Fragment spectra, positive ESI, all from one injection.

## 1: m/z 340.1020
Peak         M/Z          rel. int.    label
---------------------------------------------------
1            164.071      1000         C9H10NO2+ (C6H8O6 lost)
2            176.874      253
3            124.089      120
4            141.025      61
5            194.090      57
6            95.015       50
7            69.036       43
8            177.876      41
9            294.933      35
10           113.023      27
Call: Likely formula C15H17NO8 ([M+H]+, ion C15H18NO8+). Confidence 0.71. Observed at 4.7 min.
Structure candidates for C15H17NO8 [M+H]+, most likely first: 10% C=CC(=O)Nc1ccc(OC2OC(C(=O)O)C(O)C(O)C2O)cc1; 90% not listed

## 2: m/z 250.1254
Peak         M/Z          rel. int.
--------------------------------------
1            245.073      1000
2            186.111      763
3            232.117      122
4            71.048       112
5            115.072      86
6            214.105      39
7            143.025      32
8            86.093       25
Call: Mass differences fit H2O to 232.117, CH2O2 + H2O to 186.111. Observed at 4.6 min.

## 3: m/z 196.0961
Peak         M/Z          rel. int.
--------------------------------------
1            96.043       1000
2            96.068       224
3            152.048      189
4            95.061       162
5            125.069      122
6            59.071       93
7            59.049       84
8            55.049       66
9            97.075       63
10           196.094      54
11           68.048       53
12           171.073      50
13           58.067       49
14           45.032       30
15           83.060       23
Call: Ranked ion formulas (unconfirmed): C10H14NO3+ 0.64. The first would be C10H13NO3 as [M+H]+. If C10H14NO3+: main product ions: 96.043 C5H6NO+, 68.048 C4H6N+, 59.049 C3H7O+, 58.067 C3H8N+. Observed at 4.7 min.

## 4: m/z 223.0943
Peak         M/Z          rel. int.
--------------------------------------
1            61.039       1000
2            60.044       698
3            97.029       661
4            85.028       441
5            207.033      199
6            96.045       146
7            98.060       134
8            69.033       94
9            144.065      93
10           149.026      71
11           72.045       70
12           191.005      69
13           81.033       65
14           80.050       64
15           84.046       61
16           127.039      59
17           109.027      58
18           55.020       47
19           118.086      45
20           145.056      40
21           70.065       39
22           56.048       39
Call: Fragments with one fitting formula: 80.050 C5H6N+, 72.045 C3H6NO+, 60.044 C2H6NO+. Observed at 4.6 min.

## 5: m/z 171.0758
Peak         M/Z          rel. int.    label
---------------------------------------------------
1            96.067       1000
2            125.070      554          C6H9N2O+ (CH2O2 lost)
3            95.059       354          C5H7N2+ (C2H4O3 lost)
4            97.075       222          C5H9N2+ (C2H2O3 lost)
5            171.074      132          precursor
6            81.043       26
Call: [M+H]+ of C7H10N2O3; best candidate, uncertain: 1-methyl-5-imidazolelactic acid, Cn1cncc1CC(O)C(=O)O. Confidence 0.64. Observed at 4.7 min.
Structure candidates for C7H10N2O3 [M+H]+, most likely first: 64% 1-methyl-5-imidazolelactic acid, Cn1cncc1CC(O)C(=O)O; 7% 2-hydroxy-3-(1-methylimidazol-4-yl)propanoic acid, Cn1cnc(CC(O)C(=O)O)c1; 29% not listed

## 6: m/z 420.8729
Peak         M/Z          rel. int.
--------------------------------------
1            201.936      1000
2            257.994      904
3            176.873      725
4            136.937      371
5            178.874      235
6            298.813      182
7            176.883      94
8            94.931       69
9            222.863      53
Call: Likely inorganic or metal-containing ion. Confidence 0.80. Observed at 4.7 min.

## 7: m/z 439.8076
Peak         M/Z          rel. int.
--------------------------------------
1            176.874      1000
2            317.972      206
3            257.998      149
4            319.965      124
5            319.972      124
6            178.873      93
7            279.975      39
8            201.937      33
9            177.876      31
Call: Likely inorganic or metal-containing ion. Confidence 0.80. Observed at 4.7 min.

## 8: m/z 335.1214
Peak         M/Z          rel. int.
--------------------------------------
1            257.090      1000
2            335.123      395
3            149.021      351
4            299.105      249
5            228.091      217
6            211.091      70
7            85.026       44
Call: Ranked ion formulas (unconfirmed): C19H20NaO4+ 0.10. Observed at 4.6 min.

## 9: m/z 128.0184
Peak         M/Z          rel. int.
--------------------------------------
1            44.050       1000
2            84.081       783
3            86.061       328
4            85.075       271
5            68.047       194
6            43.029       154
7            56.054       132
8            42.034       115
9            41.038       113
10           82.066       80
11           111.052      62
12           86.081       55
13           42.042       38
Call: Fragments with one fitting formula: 42.034 C2H4N+. Observed at 4.7 min.

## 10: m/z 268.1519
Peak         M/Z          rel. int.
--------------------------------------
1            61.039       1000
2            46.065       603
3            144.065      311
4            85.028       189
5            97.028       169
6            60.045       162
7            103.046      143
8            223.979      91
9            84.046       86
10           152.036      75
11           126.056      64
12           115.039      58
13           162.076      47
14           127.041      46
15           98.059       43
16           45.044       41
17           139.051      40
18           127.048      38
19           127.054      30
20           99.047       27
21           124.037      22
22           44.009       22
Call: Fragments with one fitting formula: 84.046 C4H6NO+, 60.045 C2H6NO+, 46.065 C2H8N+. Observed at 4.6 min.

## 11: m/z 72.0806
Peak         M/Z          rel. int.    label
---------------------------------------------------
1            42.034       1000         C2H4N+ (C2H6 lost)
2            56.049       696          C3H6N+ (CH4 lost)
3            57.058       551
4            55.054       147          C4H7+ (NH3 lost)
5            44.051       33
6            53.040       31
7            44.005       25
8            41.040       22
Call: Likely formula C4H9N ([M+H]+, ion C4H10N+). Confidence 0.96. Observed at 4.8 min.

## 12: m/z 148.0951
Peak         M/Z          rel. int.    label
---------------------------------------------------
1            58.064       1000         C3H8N+ (C3H6O3 lost)
2            74.006       228
3            148.095      225          precursor
4            45.032       133          C2H5O+ (C4H9NO2 lost)
5            68.051       65
6            71.049       45           C4H7O+ (C2H7NO2 lost)
7            60.990       31
8            120.058      29
Call: Best ion formula, uncertain: C6H14NO3+. Confidence 0.65. Observed at 4.6 min.

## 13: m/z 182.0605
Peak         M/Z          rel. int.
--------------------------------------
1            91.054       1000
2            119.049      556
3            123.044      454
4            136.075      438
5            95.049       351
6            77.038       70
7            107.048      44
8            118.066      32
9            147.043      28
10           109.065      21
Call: Ranked ion formulas (unconfirmed): C9H9FNO2+ 0.33. Observed at 4.7 min.

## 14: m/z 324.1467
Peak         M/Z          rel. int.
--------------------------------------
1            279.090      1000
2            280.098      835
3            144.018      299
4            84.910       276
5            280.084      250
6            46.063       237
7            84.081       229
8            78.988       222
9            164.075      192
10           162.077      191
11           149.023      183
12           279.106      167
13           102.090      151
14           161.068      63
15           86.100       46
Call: Mass differences fit C2H7N to 279.090. Fragments with one fitting formula: 84.081 C5H10N+, 46.063 C2H8N+. Often a marker: 84.081 (lysine or pipecolate immonium); isomers are possible. Observed at 4.6 min.

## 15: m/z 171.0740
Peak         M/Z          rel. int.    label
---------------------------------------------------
1            93.044       1000         C5H5N2+ (C2H6O3 lost)
2            121.038      509          C6H5N2O+ (CH6O2 lost)
3            96.067       332
4            66.033       284          C4H4N+ (C3H7NO3 lost)
5            95.060       209          C5H7N2+ (C2H4O3 lost)
6            125.072      126          C6H9N2O+ (CH2O2 lost)
7            84.080       124          C5H10N+ (C2HNO3 lost)
8            70.065       94           C4H8N+ (C3H3NO3 lost)
9            98.097       89
10           153.065      84           C7H9N2O2+ (H2O lost)
11           57.068       68           C4H9+ (C3H2N2O3 lost)
12           55.054       67           C4H7+ (C3H4N2O3 lost)
13           85.051       42
14           67.053       37
15           46.063       31
16           72.045       29
17           139.047      27
18           97.075       22
Call: Likely formula C7H10N2O3 ([M+H]+, ion C7H11N2O3+). Confidence 0.74. Observed at 4.6 min.

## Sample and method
Preparation in this study: UPLC-QTOF-MS of vinegar, positive mode.
Study design: Metabolites in vinegar were profiled by UPLC-QTOF-MS.
Method: positive mode UPLC-QTOF
Run type: pooled QC
Project: Analysis of metabolites in vinegar using UPLC-Qtof-MS
Tags: vinegar
